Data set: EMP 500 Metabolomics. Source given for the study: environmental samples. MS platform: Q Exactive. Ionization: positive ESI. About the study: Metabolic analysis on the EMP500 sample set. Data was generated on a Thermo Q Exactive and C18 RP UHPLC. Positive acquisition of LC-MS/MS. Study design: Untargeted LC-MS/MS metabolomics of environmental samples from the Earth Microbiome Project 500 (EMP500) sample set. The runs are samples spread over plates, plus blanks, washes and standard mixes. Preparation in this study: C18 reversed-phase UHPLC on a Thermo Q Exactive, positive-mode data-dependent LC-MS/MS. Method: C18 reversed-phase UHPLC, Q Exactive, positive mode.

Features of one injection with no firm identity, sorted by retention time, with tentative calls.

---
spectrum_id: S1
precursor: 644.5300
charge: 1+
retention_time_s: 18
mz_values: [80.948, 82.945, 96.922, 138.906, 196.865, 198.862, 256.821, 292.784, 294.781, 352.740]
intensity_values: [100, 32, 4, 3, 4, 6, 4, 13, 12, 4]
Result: Reads as inorganic or metal-containing ion.

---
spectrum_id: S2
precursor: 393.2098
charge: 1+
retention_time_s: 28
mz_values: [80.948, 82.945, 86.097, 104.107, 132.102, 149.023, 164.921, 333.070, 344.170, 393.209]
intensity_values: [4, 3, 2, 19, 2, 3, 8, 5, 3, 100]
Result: By mass alone: 132.102 C6H14NO2+, 104.107 C5H14NO+, 86.097 C5H12N+. No confident formula. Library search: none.

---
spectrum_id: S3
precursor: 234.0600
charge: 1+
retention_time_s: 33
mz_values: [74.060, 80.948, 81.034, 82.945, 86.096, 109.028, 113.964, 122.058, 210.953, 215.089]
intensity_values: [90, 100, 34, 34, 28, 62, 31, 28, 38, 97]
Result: By mass alone: 109.028 C6H5O2+, 81.034 C5H5O+, 74.060 C3H8NO+. No confident formula. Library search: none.

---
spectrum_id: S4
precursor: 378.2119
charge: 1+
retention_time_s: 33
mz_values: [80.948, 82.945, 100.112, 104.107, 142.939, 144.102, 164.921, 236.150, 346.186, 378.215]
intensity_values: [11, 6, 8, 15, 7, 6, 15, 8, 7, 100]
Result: Neutral losses: CH4O to 346.186. By mass alone: 144.102 C7H14NO2+, 104.107 C5H14NO+, 100.112 C6H14N+. No confident formula. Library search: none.

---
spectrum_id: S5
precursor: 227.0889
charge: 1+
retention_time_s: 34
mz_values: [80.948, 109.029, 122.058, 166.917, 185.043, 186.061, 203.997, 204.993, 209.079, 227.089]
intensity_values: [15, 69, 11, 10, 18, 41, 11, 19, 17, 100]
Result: Best ion formula, uncertain: C9H16NaO5+. Another ion of the same compound would help confirm this.

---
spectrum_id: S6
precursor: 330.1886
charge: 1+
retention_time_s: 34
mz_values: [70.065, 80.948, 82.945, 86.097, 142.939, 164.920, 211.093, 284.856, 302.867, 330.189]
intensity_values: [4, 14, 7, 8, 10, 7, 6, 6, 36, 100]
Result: By mass alone: 86.097 C5H12N+, 70.065 C4H8N+. No confident formula. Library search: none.

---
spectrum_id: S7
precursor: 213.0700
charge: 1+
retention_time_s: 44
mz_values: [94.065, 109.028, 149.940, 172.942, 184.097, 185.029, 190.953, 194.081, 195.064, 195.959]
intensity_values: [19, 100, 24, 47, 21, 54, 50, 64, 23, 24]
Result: By mass alone: 109.028 C6H5O2+, 94.065 C6H8N+. No confident formula. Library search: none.

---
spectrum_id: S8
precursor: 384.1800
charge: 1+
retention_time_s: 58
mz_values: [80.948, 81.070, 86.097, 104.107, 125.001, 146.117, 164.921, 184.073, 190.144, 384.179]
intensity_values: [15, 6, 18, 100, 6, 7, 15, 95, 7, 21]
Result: A weak lead: LPC 7:1;O, C15H30NO8P, [M+H]+.
Fragment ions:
81.070 = C6H9+
86.097 = C5H12N+
104.107 = C5H14NO+
125.001 = C2H6O4P+
146.117 = C7H16NO2+
184.073 = C5H15NO4P+
190.144 = C9H20NO3+
384.179 = C15H31NO8P+ precursor

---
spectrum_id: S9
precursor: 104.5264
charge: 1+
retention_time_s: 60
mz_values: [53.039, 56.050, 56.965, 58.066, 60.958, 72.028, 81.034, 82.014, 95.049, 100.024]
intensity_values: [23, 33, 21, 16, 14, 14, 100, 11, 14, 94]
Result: No confident formula. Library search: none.

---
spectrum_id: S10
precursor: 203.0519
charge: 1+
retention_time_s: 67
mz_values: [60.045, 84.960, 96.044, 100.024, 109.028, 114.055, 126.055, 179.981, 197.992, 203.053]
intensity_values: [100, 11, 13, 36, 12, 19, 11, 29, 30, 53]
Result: Best ion formula, uncertain: C6H12NaO6+. Another ion of the same compound would help confirm this. Some main peaks are unassigned, so the spectrum may be mixed.

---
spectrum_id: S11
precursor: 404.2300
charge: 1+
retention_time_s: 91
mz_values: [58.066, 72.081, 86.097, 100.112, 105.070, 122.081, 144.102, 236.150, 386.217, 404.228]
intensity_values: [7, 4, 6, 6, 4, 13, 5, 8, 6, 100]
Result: C20H30N5O4+; most likely C20H29N5O4 as [M+H]+. No structure assigned. A better scan would help confirm this.
Fragment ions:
58.066 = C3H8N+
72.081 = C4H10N+
86.097 = C5H12N+
100.112 = C6H14N+
105.070 = C8H9+
122.081 = C4H12NO3+
144.102 = C7H14NO2+
236.150 = C11H18N5O+
404.228 = C20H30N5O4+ precursor

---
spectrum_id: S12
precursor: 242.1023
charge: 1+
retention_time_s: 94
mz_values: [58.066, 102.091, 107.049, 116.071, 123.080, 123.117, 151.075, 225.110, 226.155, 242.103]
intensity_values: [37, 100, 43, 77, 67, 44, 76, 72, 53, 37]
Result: Best ion formula, uncertain: C11H16NO5+.
Fragment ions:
107.049 = C7H7O+
123.080 = C8H11O+
123.117 = C9H15+
151.075 = C9H11O2+ loss of C2H5NO3
242.103 = C11H16NO5+ precursor

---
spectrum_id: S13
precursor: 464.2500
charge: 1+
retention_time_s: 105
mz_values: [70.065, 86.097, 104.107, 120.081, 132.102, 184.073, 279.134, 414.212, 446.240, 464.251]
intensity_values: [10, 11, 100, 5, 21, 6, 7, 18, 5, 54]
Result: C22H34N5O6+; most likely C22H33N5O6 as [M+H]+. No structure assigned. A better scan would help confirm this.
Fragment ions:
70.065 = C4H8N+
86.097 = C5H12N+
104.107 = C5H14NO+
120.081 = C8H10N+
132.102 = C6H14NO2+
279.134 = C14H19N2O4+
414.212 = C21H28N5O4+ loss of CH6O2
446.240 = C22H32N5O5+ loss of H2O
464.251 = C22H34N5O6+ precursor
Structure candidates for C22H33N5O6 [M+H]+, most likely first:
CC(NC(=O)C(N)Cc1ccccc1)C(=O)NC(C(=O)NC(CCC(N)=O)C(=O)O)C(C)C (in silico), p=0.15
other, p=0.85

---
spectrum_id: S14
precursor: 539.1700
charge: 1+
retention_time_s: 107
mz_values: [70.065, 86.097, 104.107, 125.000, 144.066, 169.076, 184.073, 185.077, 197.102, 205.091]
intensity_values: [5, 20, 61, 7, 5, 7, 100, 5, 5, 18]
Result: By mass alone: 144.066 C6H10NO3+, 104.107 C5H14NO+, 86.097 C5H12N+. No confident formula. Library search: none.

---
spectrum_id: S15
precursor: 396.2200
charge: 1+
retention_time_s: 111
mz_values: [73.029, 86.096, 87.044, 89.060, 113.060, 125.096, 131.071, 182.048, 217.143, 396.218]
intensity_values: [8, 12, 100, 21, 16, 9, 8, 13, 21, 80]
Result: Ranked ion formulas (unconfirmed): C21H34NO4S+, score 0.89. Top candidate: [M+H]+ of C21H33NO4S. Assuming C21H34NO4S+: assigned ions: 217.143 C11H21O4+, 182.048 C5H12NO4S+, 131.071 C6H11O3+, 125.096 C8H13O+, 113.060 C6H9O2+, 87.044 C4H7O2+, 86.096 C5H12N+, 73.029 C3H5O2+. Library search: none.

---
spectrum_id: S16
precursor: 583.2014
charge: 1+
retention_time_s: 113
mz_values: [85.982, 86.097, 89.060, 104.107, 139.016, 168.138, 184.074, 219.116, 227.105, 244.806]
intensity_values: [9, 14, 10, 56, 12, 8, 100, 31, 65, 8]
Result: By mass alone: 104.107 C5H14NO+, 89.060 C4H9O2+, 86.097 C5H12N+. No confident formula. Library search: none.

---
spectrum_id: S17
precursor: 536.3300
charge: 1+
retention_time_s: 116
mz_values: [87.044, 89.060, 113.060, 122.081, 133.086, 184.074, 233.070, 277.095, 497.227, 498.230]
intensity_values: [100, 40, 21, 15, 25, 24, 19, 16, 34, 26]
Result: By mass alone: 122.081 C4H12NO3+, 113.060 C6H9O2+, 89.060 C4H9O2+, 87.044 C4H7O2+. No confident formula. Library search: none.

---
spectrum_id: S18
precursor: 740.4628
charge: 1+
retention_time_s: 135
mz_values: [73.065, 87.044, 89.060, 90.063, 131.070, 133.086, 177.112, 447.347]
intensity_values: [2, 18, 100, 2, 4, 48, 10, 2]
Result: Likely HO-PEG16-OH, OCCOCCOCCOCCOCCOCCOCCOCCOCCOCCOCCOCCOCCOCCOCCOCCO (C32H66O17, [M+NH4]+). Likely class: Organooxygen compounds.
Fragment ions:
87.044 = C4H7O2+
89.060 = C4H9O2+
131.070 = C6H11O3+
177.112 = C8H17O4+
Structure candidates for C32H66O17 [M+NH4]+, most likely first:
HO-PEG16-OH, OCCOCCOCCOCCOCCOCCOCCOCCOCCOCCOCCOCCOCCOCCOCCOCCO, p=0.84
other, p=0.16

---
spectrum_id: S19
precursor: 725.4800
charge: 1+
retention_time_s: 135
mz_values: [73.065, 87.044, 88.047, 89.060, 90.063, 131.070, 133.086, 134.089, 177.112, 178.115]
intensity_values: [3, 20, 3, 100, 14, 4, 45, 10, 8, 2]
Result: By mass alone: 89.060 C4H9O2+, 87.044 C4H7O2+. Ranked ion formulas (unconfirmed): C38H70NaO11+, score 0.28. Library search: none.

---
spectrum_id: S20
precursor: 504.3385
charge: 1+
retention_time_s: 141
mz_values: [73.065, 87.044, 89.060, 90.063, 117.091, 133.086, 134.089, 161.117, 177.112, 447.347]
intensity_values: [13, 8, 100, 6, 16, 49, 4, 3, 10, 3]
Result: [M+NH4]+ of C22H46O11; best candidate, uncertain: CCOCCOCCOCCOCCOCCOCCOCCOCCOCCOCCO. Likely class: Organooxygen compounds.
Fragment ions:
73.065 = C4H9O+
87.044 = C4H7O2+
89.060 = C4H9O2+
117.091 = C6H13O2+
177.112 = C8H17O4+
Structure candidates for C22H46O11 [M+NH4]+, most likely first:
CCOCCOCCOCCOCCOCCOCCOCCOCCOCCOCCO, p=0.61
OCCOCCOCCOCCOCCCCOCCOCCOCCOCCOCCO, p=0.03
other, p=0.36

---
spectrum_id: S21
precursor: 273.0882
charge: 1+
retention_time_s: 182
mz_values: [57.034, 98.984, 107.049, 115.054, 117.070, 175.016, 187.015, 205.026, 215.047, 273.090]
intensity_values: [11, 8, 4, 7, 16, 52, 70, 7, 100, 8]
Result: Best ion formula, uncertain: C12H18O5P+.
Fragment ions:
57.034 = C3H5O+
98.984 = H4O4P+
115.054 = C9H7+
117.070 = C9H9+
175.016 = C6H8O4P+ loss of C6H10O
187.015 = C7H8O4P+ loss of C5H10O
205.026 = C7H10O5P+ loss of C5H8
215.047 = C9H12O4P+ loss of C3H6O
273.090 = C12H18O5P+ precursor

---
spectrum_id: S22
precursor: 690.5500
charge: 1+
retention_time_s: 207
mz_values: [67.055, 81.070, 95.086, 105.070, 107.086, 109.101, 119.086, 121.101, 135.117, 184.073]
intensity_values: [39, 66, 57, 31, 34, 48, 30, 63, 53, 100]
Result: By mass alone: 135.117 C10H15+, 121.101 C9H13+, 119.086 C9H11+, 109.101 C8H13+, 107.086 C8H11+, 105.070 C8H9+, 95.086 C7H11+, 81.070 C6H9+, 67.055 C5H7+. No confident formula. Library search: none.

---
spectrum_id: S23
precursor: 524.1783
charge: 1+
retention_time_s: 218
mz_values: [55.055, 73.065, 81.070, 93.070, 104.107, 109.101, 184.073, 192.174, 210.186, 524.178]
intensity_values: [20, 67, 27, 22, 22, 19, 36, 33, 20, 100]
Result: By mass alone: 109.101 C8H13+, 104.107 C5H14NO+, 93.070 C7H9+, 81.070 C6H9+, 73.065 C4H9O+, 55.055 C4H7+. Ranked ion formulas (unconfirmed): C21H34NO12S+, score 0.14. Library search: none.

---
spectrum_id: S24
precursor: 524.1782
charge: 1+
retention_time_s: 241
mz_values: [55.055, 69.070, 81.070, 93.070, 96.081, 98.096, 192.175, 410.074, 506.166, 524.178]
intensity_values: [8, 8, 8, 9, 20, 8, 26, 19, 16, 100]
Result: By mass alone: 98.096 C6H12N+, 96.081 C6H10N+, 93.070 C7H9+, 81.070 C6H9+, 69.070 C5H9+, 55.055 C4H7+. Ranked ion formulas (unconfirmed): C19H37NNaO10P2+, score 0.43. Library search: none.

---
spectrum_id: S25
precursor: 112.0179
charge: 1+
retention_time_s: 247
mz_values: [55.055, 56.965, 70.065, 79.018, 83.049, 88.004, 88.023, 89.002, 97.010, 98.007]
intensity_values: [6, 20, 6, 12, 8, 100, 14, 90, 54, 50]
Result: No confident formula. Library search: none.

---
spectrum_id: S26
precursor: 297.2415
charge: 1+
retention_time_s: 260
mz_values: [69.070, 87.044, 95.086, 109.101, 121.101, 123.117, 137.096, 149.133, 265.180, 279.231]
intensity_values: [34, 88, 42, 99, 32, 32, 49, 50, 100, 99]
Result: Composition C18H33O3+; not identified further.
Fragment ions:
69.070 = C5H9+
87.044 = C4H7O2+
95.086 = C7H11+
109.101 = C8H13+
121.101 = C9H13+
123.117 = C9H15+
137.096 = C9H13O+
149.133 = C11H17+
279.231 = C18H31O2+ loss of H2O

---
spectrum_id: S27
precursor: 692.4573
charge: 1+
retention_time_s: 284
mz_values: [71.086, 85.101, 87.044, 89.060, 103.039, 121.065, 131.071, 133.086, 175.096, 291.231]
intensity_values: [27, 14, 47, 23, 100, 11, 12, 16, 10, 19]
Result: Tentatively CCCCCCCCCc1ccc(OCCOCCOCCOCCOCCOCCOCCOCCOCCOCC(=O)O)cc1 or a related isomer (C35H62O12, [M+NH4]+).
Fragment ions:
71.086 = C5H11+
85.101 = C6H13+
87.044 = C4H7O2+
89.060 = C4H9O2+
103.039 = C4H7O3+
121.065 = C8H9O+
131.071 = C6H11O3+
175.096 = C8H15O4+
291.231 = C19H31O2+
Structure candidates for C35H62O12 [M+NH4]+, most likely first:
CCCCCCCCCc1ccc(OCCOCCOCCOCCOCCOCCOCCOCCOCCOCC(=O)O)cc1, p=0.42
CCC(C)CCC(CC)c1ccc(OCCOCCOCCOCCOCCOCCOCCOCCOCCOCC(=O)O)cc1, p=0.06
other, p=0.52

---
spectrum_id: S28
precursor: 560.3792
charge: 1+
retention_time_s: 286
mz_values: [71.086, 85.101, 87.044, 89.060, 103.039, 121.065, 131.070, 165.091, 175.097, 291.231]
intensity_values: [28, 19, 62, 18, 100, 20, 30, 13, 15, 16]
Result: Tentatively CCCCCCCCCc1ccc(OCCOCCOCCOCCOCCOCCOCC(=O)O)cc1 or a related isomer (C29H50O9, [M+NH4]+).
Fragment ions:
71.086 = C5H11+
85.101 = C6H13+
87.044 = C4H7O2+
89.060 = C4H9O2+
103.039 = C4H7O3+
121.065 = C8H9O+
131.070 = C6H11O3+
165.091 = C10H13O2+
175.097 = C8H15O4+
291.231 = C19H31O2+
Structure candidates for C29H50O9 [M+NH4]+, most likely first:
CCCCCCCCCc1ccc(OCCOCCOCCOCCOCCOCCOCC(=O)O)cc1, p=0.36
CCC(C)CCC(CC)c1ccc(OCCOCCOCCOCCOCCOCCOCC(=O)O)cc1, p=0.08
other, p=0.56

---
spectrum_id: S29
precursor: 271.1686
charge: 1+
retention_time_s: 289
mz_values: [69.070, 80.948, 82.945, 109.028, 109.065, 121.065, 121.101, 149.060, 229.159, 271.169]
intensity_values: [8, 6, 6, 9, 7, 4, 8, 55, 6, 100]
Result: Best ion formula, uncertain: C18H23O2+.
Fragment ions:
69.070 = C5H9+
109.028 = C6H5O2+
109.065 = C7H9O+
121.065 = C8H9O+
121.101 = C9H13+
149.060 = C9H9O2+
229.159 = C16H21O+ loss of C2H2O
271.169 = C18H23O2+ precursor

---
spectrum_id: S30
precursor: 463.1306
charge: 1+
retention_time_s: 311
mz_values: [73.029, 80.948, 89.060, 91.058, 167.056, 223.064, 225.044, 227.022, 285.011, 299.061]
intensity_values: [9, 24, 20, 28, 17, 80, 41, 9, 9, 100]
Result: Best ion formula, uncertain: C23H22F3N2O3S+.
Fragment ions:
73.029 = C3H5O2+
91.058 = C4H11S+
299.061 = C16H13NO3S+•

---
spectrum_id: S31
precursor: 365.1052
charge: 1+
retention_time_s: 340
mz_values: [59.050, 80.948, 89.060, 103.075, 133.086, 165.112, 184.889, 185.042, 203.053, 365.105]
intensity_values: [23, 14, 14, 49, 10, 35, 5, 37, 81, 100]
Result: Best ion formula, uncertain: C12H22NaO11+.
Fragment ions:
59.050 = C3H7O+
89.060 = C4H9O2+
103.075 = C5H11O2+
165.112 = C7H17O4+
185.042 = C6H10NaO5+
203.053 = C6H12NaO6+
365.105 = C12H22NaO11+ precursor

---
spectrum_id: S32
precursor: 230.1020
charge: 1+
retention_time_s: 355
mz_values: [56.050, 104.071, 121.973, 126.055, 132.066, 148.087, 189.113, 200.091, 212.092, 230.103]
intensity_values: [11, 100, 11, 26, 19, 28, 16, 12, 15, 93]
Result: Composition C10H16NO5+; not identified further. A better scan would help confirm this.
Fragment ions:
56.050 = C3H6N+
104.071 = C4H10NO2+
126.055 = C6H8NO2+
132.066 = C5H10NO3+ loss of C5H6O2
200.091 = C9H14NO4+ loss of CH2O
212.092 = C10H14NO4+ loss of H2O
230.103 = C10H16NO5+ precursor

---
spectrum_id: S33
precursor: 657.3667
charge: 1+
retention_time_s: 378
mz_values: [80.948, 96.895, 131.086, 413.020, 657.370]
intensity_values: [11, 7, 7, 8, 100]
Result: Best ion formula, uncertain: C28H58NaO15+. Another ion of the same compound would help confirm this.

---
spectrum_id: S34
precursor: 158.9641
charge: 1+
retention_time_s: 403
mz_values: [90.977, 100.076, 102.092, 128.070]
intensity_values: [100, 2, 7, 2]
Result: Reads as inorganic or metal-containing ion.
